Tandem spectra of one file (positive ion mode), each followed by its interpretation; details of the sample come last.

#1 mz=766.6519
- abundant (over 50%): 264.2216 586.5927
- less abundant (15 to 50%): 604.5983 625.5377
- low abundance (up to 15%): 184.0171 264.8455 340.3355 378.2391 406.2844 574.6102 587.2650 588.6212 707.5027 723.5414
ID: Best ion formula, uncertain: C46H88NO7+. Elutes at 3305 s.

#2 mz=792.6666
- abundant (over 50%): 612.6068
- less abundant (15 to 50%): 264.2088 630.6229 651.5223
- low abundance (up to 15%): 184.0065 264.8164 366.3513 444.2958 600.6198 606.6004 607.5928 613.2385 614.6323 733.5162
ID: A weak lead: HexCer 42:2;O2, C48H91NO8, [M+H-H2O]+. (p = 0.66). Elutes at 3259 s.
Assigned peaks: 612.6068: C42H78NO+ (loss of C6H12O6)

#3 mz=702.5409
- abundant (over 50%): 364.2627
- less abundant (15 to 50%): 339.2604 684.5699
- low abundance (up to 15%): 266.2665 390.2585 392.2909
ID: Best ion formula, uncertain: C39H77NO7P+. (p = 0.76). Elutes at 3252 s.
Assigned peaks: 364.2627: C25H34NO+

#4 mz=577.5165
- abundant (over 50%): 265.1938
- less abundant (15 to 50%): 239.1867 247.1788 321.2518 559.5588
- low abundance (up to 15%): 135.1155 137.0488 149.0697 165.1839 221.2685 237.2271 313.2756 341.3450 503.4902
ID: Best ion formula, uncertain: C37H69O4+. This scan alone may not settle the call. Elutes at 3347 s.

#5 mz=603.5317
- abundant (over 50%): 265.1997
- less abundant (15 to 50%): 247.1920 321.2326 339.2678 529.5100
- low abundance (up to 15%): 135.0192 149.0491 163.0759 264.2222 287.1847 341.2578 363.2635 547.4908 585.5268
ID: Best ion formula, uncertain: C39H71O4+. This scan alone may not settle the call. Much of the strong signal is not assigned to this ion. Elutes at 3217 s.

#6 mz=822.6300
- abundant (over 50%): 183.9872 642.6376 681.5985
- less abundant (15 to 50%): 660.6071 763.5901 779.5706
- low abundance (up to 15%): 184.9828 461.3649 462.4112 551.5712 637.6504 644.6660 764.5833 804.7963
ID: Best ion formula, uncertain: C48H89NO7P+. This scan alone may not settle the call. Elutes at 3310 s.

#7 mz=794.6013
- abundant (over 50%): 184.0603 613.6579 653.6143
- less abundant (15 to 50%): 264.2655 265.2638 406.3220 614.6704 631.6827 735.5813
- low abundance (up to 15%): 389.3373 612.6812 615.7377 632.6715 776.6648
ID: A weak lead: PC 38:3, C46H86NO8P, [M+H-H2O]+. Elutes at 3273 s.

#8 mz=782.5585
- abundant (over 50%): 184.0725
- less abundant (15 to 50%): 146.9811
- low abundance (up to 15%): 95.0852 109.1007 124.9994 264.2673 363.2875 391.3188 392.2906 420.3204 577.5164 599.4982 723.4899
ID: Best ion formula, uncertain: C42H82NNaO8P+. (p = 0.64). Elutes at 3360 s.
Assigned peaks: 146.9811: C2H5NaO4P+ | 264.2673: C18H34N+ | 363.2875: C23H39O3+ | 391.3188: C25H43O3+ | 599.4982: C37H68NaO4+ (loss of C5H14NO4P)

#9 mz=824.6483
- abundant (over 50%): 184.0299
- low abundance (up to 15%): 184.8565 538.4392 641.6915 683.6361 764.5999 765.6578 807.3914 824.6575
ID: Best ion formula, uncertain: C48H91NO7P+. (p = 0.63). Elutes at 3227 s.

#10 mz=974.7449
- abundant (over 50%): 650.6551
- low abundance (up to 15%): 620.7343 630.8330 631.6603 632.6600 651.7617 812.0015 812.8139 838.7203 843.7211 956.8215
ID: Best ion formula, uncertain: C54H104NO13+. This scan alone may not settle the call. (p = 0.80). Elutes at 3236 s.

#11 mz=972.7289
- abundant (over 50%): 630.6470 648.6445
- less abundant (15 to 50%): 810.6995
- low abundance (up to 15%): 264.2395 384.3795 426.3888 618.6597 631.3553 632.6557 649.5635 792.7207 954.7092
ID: Ion formula C54H102NO13+; adduct and structure open. This scan alone may not settle the call. Elutes at 3339 s.

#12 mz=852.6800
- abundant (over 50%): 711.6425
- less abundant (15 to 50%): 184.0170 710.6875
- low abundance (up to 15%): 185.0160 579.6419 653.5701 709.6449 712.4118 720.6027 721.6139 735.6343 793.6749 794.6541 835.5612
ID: C50H95NO7P+; most likely C50H94NO7P as [M+H]+. No structure assigned. This scan alone may not settle the call. (p = 0.80). Elutes at 3286 s.
Assigned peaks: 709.6449: C48H85O3+ (loss of C2H10NO4P)

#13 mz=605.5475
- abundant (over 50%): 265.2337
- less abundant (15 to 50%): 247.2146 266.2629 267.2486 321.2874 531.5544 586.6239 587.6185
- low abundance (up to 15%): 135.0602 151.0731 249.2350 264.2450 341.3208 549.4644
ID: Best ion formula, uncertain: C39H73O4+. This scan alone may not settle the call. Elutes at 3325 s.

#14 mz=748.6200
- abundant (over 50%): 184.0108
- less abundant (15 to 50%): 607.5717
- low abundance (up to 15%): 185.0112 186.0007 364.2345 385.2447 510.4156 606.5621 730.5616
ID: Best ion formula, uncertain: C42H87NO7P+. This scan alone may not settle the call. Much of the strong signal is not assigned to this ion. Elutes at 3314 s.

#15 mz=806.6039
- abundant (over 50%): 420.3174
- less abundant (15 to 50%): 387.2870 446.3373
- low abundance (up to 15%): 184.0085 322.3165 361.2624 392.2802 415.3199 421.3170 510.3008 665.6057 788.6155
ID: Ion formula C47H85NO7P+; adduct and structure open. Elutes at 3229 s.

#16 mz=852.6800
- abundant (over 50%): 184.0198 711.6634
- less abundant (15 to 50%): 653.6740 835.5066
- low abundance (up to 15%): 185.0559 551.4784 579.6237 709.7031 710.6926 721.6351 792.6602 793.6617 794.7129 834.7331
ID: Best ion formula, uncertain: C50H95NO7P+. Elutes at 3367 s.

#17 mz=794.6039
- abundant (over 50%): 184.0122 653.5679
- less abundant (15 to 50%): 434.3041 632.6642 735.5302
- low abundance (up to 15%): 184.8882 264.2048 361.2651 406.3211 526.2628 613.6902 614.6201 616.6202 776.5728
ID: Best ion formula, uncertain: C46H85NO7P+. This scan alone may not settle the call. (p = 0.75). Elutes at 3333 s.
Assigned peaks: 434.3041: C29H40NO2+ | 614.6201: C42H80NO+ (loss of C4H5O6P) | 735.5302: C43H76O7P+ (loss of C3H9N)

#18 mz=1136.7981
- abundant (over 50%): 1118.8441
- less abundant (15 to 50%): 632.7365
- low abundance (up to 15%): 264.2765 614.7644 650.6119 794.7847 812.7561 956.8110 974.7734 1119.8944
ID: Best ion formula, uncertain: C60H114NO18+. This scan alone may not settle the call. Much of the strong signal is not assigned to this ion. Elutes at 3338 s.

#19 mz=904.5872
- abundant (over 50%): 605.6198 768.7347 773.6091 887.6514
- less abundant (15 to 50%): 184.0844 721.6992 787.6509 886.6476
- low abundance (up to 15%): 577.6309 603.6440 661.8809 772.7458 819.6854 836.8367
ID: Best ion formula, uncertain: C47H87NO13P+. Much of the strong signal is not assigned to this ion. Elutes at 3255 s.

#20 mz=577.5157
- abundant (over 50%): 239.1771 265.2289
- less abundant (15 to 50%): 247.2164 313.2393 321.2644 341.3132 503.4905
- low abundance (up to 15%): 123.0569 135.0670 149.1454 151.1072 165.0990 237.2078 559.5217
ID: Ion formula C37H69O4+; adduct and structure open. This scan alone may not settle the call. Elutes at 3260 s.

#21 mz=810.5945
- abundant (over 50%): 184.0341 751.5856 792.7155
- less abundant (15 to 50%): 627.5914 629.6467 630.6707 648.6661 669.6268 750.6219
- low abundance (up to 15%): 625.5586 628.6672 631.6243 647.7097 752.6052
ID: Best ion formula, uncertain: C46H85NO8P+. This scan alone may not settle the call. Elutes at 3244 s.

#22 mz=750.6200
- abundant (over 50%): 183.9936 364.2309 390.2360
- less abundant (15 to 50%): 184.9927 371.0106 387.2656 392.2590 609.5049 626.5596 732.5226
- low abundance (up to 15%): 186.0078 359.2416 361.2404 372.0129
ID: Best ion formula, uncertain: C45H84NO7+. This scan alone may not settle the call. Elutes at 3311 s.

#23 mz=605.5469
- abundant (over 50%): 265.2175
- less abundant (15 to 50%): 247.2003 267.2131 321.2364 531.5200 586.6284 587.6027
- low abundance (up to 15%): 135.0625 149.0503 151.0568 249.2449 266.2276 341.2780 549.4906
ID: Ion formula C39H73O4+; adduct and structure open. This scan alone may not settle the call. Elutes at 3258 s.

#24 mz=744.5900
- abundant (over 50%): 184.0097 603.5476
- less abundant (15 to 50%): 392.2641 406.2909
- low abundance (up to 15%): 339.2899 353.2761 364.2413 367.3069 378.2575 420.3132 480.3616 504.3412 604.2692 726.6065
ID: Best ion formula, uncertain: C42H83NO7P+. This scan alone may not settle the call. Elutes at 3315 s.

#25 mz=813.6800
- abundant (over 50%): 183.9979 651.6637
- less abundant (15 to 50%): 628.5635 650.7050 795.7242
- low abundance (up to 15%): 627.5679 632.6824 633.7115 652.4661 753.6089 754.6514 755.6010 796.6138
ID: Best ion formula, uncertain: C47H94N2O6P+. This scan alone may not settle the call. Elutes at 3341 s.

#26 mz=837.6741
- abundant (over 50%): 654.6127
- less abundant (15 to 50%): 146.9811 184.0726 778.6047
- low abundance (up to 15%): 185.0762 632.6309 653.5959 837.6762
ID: Likely the lipid SM 42:1;O2 (C47H95N2O6P, [M+Na]+). (p = 0.81). Elutes at 3300 s.
Assigned peaks: 146.9811: C2H5NaO4P+ | 654.6127: C42H81NNaO2+ (loss of C5H14NO4P) | 778.6047: C44H86NNaO6P+ (loss of C3H9N) | 837.6762: C47H95N2NaO6P+ (precursor)

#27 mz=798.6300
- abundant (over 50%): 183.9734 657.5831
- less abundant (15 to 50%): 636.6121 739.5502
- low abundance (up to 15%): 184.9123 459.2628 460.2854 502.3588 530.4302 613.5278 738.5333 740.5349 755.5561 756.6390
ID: Best ion formula, uncertain: C46H89NO7P+. This scan alone may not settle the call. Elutes at 3234 s.

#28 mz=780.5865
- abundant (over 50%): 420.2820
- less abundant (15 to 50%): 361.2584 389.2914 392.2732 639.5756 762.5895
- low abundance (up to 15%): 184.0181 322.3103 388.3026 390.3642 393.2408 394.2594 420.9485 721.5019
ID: Ion formula C45H83NO7P+; adduct and structure open. This scan alone may not settle the call. Elutes at 3271 s.

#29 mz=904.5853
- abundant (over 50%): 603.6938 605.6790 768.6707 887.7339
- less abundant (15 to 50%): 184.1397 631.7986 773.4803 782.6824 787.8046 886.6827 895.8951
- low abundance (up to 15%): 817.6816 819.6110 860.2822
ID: Best ion formula, uncertain: C47H87NO13P+. Much of the strong signal is not assigned to this ion. Elutes at 3319 s.

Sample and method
Organism or sample type: Homo sapiens
Instrument: LTQ Orbitrap Velos
Preparation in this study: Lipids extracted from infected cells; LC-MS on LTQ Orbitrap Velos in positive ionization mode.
This injection: dose: MOI 5; method: lipidomics, positive ionization, LTQ Orbitrap Velos; material: cells; treatment: icSARS-CoV delta ORF6 mutant infection; strain: 2B4; time: 60 h post-infection
Study: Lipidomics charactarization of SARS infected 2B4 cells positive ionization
